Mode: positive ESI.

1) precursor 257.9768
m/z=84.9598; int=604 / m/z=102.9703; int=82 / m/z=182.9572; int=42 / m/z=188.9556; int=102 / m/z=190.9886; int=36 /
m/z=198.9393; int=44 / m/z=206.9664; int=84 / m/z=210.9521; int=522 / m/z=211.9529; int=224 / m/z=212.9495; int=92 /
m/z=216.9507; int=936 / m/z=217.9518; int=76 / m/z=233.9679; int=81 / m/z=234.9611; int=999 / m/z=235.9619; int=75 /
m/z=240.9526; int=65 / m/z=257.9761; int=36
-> Reads as inorganic or metal-containing ion. Confidence 0.80. tR 0.2 min.

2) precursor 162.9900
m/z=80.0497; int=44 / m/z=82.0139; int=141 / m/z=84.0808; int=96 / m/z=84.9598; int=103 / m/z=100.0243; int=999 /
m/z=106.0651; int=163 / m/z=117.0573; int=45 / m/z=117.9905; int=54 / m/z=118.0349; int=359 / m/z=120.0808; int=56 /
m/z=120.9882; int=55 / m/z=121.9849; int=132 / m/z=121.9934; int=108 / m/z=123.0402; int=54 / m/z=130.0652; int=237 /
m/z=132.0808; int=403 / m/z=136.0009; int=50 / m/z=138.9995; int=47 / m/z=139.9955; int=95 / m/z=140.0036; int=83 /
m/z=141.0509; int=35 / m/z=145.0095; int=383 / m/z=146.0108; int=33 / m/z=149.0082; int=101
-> No annotation. tR 0.3 min.

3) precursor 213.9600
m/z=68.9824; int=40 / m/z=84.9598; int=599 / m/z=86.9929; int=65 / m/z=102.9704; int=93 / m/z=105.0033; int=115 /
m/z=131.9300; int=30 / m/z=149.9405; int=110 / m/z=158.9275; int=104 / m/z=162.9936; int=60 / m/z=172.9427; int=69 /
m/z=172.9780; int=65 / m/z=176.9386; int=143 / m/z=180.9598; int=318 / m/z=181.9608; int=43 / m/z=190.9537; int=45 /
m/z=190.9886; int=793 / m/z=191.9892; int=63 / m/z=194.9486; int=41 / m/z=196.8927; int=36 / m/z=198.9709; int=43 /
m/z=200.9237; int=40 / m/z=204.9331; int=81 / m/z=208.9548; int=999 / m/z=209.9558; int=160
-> Reads as inorganic or metal-containing ion. Confidence 0.65. tR 0.3 min.

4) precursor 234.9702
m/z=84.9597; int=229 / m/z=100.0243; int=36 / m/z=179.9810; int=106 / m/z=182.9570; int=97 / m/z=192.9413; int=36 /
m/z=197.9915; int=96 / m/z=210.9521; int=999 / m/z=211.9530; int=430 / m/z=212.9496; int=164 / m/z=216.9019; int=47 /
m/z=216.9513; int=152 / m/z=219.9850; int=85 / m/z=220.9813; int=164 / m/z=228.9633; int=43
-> Reads as inorganic or metal-containing ion. Confidence 0.65. tR 0.3 min.

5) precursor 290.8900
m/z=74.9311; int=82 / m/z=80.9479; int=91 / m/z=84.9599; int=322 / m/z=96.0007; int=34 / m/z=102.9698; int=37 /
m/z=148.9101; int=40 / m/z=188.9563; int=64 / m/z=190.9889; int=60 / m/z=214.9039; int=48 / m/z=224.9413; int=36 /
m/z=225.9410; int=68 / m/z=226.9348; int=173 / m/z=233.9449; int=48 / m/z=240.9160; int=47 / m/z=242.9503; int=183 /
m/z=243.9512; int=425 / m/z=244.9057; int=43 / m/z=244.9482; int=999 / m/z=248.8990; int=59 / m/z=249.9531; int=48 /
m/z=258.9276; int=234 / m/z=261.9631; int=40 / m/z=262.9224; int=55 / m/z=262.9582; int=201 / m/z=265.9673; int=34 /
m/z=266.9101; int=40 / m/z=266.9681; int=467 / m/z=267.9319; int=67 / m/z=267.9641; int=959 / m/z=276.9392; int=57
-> Reads as inorganic or metal-containing ion. Confidence 0.65. tR 0.3 min.

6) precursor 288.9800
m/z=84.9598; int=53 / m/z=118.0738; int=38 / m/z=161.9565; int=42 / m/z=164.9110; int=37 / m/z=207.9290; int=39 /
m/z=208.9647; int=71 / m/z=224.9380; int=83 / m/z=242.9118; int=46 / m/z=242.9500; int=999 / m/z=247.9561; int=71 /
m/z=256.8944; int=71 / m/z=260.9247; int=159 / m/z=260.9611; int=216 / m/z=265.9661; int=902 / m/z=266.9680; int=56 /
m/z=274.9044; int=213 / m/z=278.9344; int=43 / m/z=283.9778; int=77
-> Reads as inorganic or metal-containing ion. Confidence 0.65. tR 0.3 min.

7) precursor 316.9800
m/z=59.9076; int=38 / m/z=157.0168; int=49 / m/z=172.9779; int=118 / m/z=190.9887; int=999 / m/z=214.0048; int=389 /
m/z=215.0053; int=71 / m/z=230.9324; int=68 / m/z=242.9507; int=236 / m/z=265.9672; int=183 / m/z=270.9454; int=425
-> Reads as inorganic or metal-containing ion. Confidence 0.80. tR 0.3 min.

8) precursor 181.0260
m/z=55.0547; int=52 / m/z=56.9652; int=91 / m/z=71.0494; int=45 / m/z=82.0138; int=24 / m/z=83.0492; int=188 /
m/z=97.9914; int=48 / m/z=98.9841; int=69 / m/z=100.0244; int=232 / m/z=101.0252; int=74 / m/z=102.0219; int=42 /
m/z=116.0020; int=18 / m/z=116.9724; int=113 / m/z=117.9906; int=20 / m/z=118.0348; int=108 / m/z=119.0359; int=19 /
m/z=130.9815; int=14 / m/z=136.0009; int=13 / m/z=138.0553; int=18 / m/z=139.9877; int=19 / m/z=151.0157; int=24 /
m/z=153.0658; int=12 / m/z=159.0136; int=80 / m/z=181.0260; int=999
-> Tentative composition C5H10O5P+. This scan alone may not settle the call. tR 0.4 min.

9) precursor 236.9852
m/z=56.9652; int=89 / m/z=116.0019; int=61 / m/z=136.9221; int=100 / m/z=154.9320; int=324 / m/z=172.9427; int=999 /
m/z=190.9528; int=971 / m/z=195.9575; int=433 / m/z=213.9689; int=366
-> Reads as inorganic or metal-containing ion. Confidence 0.80. tR 0.8 min.

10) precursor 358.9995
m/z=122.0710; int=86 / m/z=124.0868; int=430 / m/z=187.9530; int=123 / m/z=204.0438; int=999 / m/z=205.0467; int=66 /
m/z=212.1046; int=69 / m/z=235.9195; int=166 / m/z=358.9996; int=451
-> Tentative composition C12H14BrN4O2S+. What was isolated is the M+2 isotope of that ion. tR 3.6 min.

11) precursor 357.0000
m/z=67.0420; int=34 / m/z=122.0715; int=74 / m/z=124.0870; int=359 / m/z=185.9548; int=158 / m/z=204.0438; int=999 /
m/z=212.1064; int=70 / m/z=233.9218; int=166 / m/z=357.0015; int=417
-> Likely formula C12H13BrN4O2S ([M+H]+, ion C12H14BrN4O2S+). tR 3.6 min.

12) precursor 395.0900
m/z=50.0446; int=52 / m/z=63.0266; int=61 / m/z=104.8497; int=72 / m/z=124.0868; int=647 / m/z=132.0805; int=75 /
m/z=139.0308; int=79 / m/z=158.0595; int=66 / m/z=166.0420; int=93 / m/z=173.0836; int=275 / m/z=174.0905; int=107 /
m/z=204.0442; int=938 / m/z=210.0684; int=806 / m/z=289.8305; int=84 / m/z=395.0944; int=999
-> No confident match or formula. tR 4.7 min.

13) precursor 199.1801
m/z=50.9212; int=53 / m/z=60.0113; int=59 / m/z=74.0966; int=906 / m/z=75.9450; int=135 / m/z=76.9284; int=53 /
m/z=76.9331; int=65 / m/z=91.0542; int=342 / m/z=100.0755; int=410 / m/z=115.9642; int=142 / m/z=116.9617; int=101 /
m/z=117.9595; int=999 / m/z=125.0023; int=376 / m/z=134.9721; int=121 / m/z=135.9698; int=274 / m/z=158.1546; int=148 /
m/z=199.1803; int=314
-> Tentative composition C11H23N2O+. This scan alone may not settle the call. Some main peaks are unassigned, so the spectrum may be mixed. tR 5.1 min.

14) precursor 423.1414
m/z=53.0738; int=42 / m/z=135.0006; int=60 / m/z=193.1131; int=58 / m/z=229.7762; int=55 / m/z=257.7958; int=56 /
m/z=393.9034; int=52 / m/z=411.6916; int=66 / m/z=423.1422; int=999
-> Tentative composition C22H24NaO7+. This scan alone may not settle the call. tR 5.4 min.

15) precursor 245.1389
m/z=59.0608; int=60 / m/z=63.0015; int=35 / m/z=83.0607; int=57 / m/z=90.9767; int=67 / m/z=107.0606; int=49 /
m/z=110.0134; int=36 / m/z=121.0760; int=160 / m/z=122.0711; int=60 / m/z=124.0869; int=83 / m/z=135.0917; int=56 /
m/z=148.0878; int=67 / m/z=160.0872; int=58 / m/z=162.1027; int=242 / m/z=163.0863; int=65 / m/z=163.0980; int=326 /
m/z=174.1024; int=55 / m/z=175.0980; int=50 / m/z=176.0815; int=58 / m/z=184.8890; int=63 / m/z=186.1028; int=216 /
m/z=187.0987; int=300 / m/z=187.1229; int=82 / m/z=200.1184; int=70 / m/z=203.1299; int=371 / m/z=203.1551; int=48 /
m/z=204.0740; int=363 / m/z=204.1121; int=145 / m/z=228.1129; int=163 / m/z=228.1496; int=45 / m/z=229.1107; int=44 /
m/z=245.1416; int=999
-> Precursor loses NH3 to 228.1129, CH3NO to 200.1184. tR 11.8 min.

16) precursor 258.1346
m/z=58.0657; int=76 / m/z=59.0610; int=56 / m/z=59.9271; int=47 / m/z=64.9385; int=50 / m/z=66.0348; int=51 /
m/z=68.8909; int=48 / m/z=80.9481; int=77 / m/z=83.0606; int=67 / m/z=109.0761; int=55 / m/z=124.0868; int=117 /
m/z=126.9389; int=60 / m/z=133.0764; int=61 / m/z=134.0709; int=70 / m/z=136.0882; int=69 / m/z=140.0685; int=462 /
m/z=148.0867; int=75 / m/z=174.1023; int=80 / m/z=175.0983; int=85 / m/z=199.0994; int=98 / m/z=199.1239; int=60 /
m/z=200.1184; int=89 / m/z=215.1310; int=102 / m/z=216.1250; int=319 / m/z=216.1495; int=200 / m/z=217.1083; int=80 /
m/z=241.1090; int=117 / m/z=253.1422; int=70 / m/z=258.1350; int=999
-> Precursor loses NH3 to 241.1090, C2H2O to 216.1250. tR 11.8 min.

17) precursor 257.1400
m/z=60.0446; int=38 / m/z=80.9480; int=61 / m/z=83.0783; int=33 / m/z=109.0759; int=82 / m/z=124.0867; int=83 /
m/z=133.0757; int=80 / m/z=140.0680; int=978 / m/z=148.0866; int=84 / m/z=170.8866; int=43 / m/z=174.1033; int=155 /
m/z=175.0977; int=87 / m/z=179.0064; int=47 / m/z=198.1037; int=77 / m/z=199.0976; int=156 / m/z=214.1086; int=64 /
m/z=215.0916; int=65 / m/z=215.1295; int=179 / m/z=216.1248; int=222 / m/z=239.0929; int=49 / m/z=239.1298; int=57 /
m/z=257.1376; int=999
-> Precursor loses C2H2O to 215.1295. tR 11.8 min.

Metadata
Source given for the study: C57BL/6N
Acquired on: Q Exactive
Time: post stress
Extract: methanol-water (1:1)
Method: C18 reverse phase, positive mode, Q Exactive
Latitude and longitude as deposited: 42.06 N, 87.67 W
Material: drinking water
Title: ONR Primary - Stool
Accession: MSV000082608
